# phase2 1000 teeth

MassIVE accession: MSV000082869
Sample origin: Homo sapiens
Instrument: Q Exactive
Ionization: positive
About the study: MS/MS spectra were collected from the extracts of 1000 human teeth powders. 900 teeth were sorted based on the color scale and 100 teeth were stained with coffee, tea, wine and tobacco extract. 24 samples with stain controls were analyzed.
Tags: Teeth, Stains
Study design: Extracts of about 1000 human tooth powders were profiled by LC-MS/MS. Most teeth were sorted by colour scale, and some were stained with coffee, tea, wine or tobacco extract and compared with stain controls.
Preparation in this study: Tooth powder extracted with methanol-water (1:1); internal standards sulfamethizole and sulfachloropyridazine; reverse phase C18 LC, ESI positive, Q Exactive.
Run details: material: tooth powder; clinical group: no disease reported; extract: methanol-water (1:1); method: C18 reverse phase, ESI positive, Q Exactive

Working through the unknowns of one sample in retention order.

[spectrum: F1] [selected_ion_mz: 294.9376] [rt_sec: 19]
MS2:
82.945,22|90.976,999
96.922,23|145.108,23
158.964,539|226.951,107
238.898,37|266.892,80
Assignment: Reads as inorganic or metal-containing ion.

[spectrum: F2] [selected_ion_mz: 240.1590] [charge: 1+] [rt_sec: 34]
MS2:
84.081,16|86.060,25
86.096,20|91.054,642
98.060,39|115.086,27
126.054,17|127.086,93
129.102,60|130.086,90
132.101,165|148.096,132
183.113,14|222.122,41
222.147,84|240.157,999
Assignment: Tentative formulas, best first: C13H22NO3+, score 0.85. If C13H22NO3+: peaks explained: 148.096 C6H14NO3+, 132.101 C6H14NO2+, 130.086 C6H12NO2+, 98.060 C5H8NO+, 91.054 C7H7+.

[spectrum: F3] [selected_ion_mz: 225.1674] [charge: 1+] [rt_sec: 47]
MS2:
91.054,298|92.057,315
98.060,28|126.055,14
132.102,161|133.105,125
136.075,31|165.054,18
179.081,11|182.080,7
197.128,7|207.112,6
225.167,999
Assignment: Tentative composition C13H22NO2+. The selected precursor is its M+1 isotope peak.

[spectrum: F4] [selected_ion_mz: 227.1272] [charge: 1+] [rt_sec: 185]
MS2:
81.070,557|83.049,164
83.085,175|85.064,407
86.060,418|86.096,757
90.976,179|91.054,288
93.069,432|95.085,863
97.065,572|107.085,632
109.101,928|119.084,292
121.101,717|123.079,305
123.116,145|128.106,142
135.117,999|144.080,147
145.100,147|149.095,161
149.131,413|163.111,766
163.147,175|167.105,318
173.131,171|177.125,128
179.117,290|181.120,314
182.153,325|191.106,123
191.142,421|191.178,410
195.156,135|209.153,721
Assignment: Precursor loses 2 H2O to 191.106, CH2O2 + H2O to 163.111, C5H8O4 to 95.085, C6H10O4 to 81.070. Small ions: 163.111 C11H15O+, 144.080 C10H10N+, 135.117 C10H15+, 123.116 C9H15+, 121.101 C9H13+, 109.101 C8H13+, 107.085 C8H11+, 97.065 C6H9O+, 95.085 C7H11+, 93.069 C7H9+, 91.054 C7H7+, 86.096 C5H12N+, 83.085 C6H11+, 83.049 C5H7O+, 81.070 C6H9+.

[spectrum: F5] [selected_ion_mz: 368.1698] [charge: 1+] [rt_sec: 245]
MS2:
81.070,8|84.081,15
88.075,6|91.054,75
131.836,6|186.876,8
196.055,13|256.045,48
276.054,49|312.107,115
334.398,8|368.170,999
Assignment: Precursor loses C4H8 to 312.107. Small ions: 91.054 C7H7+, 88.075 C4H10NO+, 84.081 C5H10N+, 81.070 C6H9+.

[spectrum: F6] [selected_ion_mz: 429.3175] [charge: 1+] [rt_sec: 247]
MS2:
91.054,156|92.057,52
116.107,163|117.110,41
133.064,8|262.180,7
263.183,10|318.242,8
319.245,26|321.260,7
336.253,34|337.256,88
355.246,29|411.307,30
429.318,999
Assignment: Composition C27H42NO3+; not identified further. The selected precursor is its M+1 isotope peak.

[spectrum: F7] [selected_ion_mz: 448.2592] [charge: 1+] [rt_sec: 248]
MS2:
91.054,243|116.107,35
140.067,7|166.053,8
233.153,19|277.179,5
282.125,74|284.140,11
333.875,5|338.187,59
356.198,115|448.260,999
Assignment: Tentative formulas, best first: C25H39NO4P+, score 0.87. If right, neutral C25H38NO4P, [M+H]+. If C25H39NO4P+: assigned ions: 356.198 C18H31NO4P+, 338.187 C18H29NO3P+, 284.140 C14H23NO3P+, 282.125 C14H21NO3P+, 116.107 C6H14NO+, 91.054 C7H7+.

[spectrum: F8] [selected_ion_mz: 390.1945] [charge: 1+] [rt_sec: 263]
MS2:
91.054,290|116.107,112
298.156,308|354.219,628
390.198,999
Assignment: Precursor loses HCl to 354.219. Small ions: 116.107 C6H14NO+, 91.054 C7H7+.

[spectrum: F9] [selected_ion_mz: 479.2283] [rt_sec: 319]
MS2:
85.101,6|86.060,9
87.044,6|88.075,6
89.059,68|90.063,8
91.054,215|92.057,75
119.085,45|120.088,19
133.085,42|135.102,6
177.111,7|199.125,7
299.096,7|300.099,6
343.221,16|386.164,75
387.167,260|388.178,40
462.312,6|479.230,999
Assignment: Small ions: 133.085 C6H13O3+, 119.085 C9H11+, 91.054 C7H7+, 89.059 C4H9O2+.

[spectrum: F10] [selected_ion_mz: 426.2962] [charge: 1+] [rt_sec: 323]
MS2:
79.054,73 = C6H7+|81.070,390 = C6H9+
83.085,226 = C6H11+|91.054,83 = C7H7+
93.070,116 = C7H9+|95.085,441 = C7H11+
97.065,57 = C6H9O+|97.101,249 = C7H13+
105.070,84 = C8H9+|107.085,150 = C8H11+
109.101,312 = C8H13+|111.117,90 = C8H15+
116.070,66 = C5H10NO2+|119.085,121 = C9H11+
121.101,229 = C9H13+|123.116,212 = C9H15+
133.101,210 = C10H13+|135.116,139 = C10H15+
137.132,96 = C10H17+|147.116,147 = C11H15+
149.132,118 = C11H17+|155.143,69 = C10H19O+
161.132,214 = C12H17+|163.148,142 = C12H19+
165.164,61 = C12H21+|175.148,141 = C13H19+
179.179,78 = C13H23+|189.163,74 = C14H21+
245.226,642 = C18H29+|263.236,604 = C18H31O+
299.213,57|337.273,236
355.283,110|373.249,194 = C20H38O4P+ (2 H2O + NH3 lost)
390.180,96|391.260,999 = C20H40O5P+ (H2O + NH3 lost)
Assignment: Tentative composition C20H45NO6P+. This ion alone may not settle the call.

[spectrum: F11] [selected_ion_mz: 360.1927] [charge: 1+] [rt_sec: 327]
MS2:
81.070,241 = C6H9+|83.086,117 = C6H11+
91.054,183 = C7H7+|93.070,109 = C7H9+
95.085,372 = C7H11+|97.101,130 = C7H13+
103.039,999|105.033,206 = C7H5O+
107.085,99 = C8H11+|109.101,263 = C8H13+
116.070,234 = C5H10NO2+|117.074,91
119.085,50 = C9H11+|121.101,152 = C9H13+
133.101,60 = C10H13+|135.117,49 = C10H15+
137.060,96 = C8H9O2+|153.054,162
155.026,142|161.096,48 = C11H13O+
163.075,383 = C10H11O2+|165.091,54 = C10H13O2+
185.036,522 = C8H10O3P+|231.041,691 = C9H12O5P+
235.167,47|279.230,90
307.146,127 = C17H24O3P+ (2 H2O + NH3 lost)|318.088,48
319.224,742|322.346,99
325.155,58 = C17H26O4P+ (H2O + NH3 lost)|337.205,130
342.206,49|343.167,307 = C17H28O5P+ (NH3 lost)
343.246,131|360.194,80 = C17H31NO5P+ precursor
Assignment: Ion C17H31NO5P+, likely [M+H]+ of C17H30NO5P; structure open.
Possible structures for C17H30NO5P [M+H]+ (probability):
CC(C)=CCCC(C)=CCCC(C)=CCONC(=O)CP(=O)(O)O, p=0.38
other, p=0.62

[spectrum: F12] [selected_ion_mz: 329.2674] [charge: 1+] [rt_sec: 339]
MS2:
79.054,124 = C6H7+|81.070,662 = C6H9+
83.085,152 = C6H11+|85.065,259 = C5H9O+
91.054,64 = C7H7+|93.070,227 = C7H9+
95.085,617 = C7H11+|97.101,145 = C7H13+
105.070,63 = C8H9+|107.085,205 = C8H11+
109.101,363 = C8H13+|119.085,98 = C9H11+
121.101,313 = C9H13+|123.116,166 = C9H15+
125.096,67 = C8H13O+|131.085,86 = C10H11+
133.101,65 = C10H13+|135.116,242 = C10H15+
137.132,115 = C10H17+|141.127,86 = C9H17O+
145.101,83 = C11H13+|149.096,98 = C10H13O+
149.132,96 = C11H17+|151.148,64 = C11H19+
155.143,60 = C10H19O+|159.116,65 = C12H15+
163.111,100 = C11H15O+|169.158,66 = C11H21O+
173.132,70 = C13H17+|181.122,76
233.226,60 = C17H29+ (C2H8O4 lost)|243.210,63 = C18H27+ (CH10O4 lost)
251.236,92 = C17H31O+ (C2H6O3 lost)|261.220,117 = C18H29O+ (CH8O3 lost)
279.231,445 = C18H31O2+ (CH6O2 lost)|311.257,999 = C19H35O3+ (H2O lost)
Assignment: Tentatively the lipid FA 18:1;O2 methyl ester (C19H36O4, [M+H]+).

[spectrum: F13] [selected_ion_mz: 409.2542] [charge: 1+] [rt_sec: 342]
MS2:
80.948,10|81.070,17 = C6H9+
83.085,9 = C6H11+|93.069,6 = C7H9+
95.085,16 = C7H11+|107.085,7 = C8H11+
109.101,12 = C8H13+|121.101,9 = C9H13+
123.117,9 = C9H15+|135.116,6 = C10H15+
149.132,6 = C11H17+|279.230,8 = C18H31O2+
333.239,111 = C19H34NaO3+ (C2H4O3 lost)|351.250,101 = C19H36NaO4+ (C2H2O2 lost)
373.232,35|391.240,9
409.255,999 = C21H38NaO6+ precursor
Assignment: Tentative composition C21H38NaO6+.

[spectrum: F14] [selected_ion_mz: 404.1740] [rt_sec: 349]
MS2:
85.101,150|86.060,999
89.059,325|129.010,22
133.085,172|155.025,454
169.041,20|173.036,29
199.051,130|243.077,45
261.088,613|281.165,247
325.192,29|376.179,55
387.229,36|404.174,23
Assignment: Small ions: 133.085 C6H13O3+, 89.059 C4H9O2+, 86.060 C4H8NO+, 85.101 C6H13+.

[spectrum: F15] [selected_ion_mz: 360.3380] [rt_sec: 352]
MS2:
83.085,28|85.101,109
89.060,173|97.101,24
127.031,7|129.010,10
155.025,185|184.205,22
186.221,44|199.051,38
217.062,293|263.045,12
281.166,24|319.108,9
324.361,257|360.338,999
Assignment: Precursor loses HCl to 324.361. Small ions: 97.101 C7H13+, 89.060 C4H9O2+, 85.101 C6H13+, 83.085 C6H11+.

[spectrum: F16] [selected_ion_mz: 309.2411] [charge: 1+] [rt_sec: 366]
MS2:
79.054,206 = C6H7+|81.033,87 = C5H5O+
81.070,381 = C6H9+|83.049,73 = C5H7O+
83.085,115 = C6H11+|91.054,156 = C7H7+
93.070,388 = C7H9+|95.049,128 = C6H7O+
95.085,304 = C7H11+|97.101,105 = C7H13+
99.080,498 = C6H11O+|105.070,183 = C8H9+
107.085,282 = C8H11+|109.101,196 = C8H13+
119.085,148 = C9H11+|121.101,253 = C9H13+
123.116,80 = C9H15+|125.096,127 = C8H13O+
133.101,183 = C10H13+|135.116,283 = C10H15+
145.101,75 = C11H13+|147.116,156 = C11H15+
149.132,162 = C11H17+|151.111,480 = C10H15O+
161.132,231 = C12H17+|163.111,111 = C11H15O+
163.148,77 = C12H19+|165.127,67 = C11H17O+
167.106,80 = C10H15O2+|171.116,87
179.143,632 = C12H19O+|185.132,72
231.210,71 = C17H27+ (C2H6O3 lost)|241.194,93 = C18H25+ (CH8O3 lost)
259.205,102 = C18H27O+ (CH6O2 lost)|277.215,999 = C18H29O2+ (CH4O lost)
Assignment: Probably FA 18:3;O methyl ester, C19H32O3, as [M+H]+.
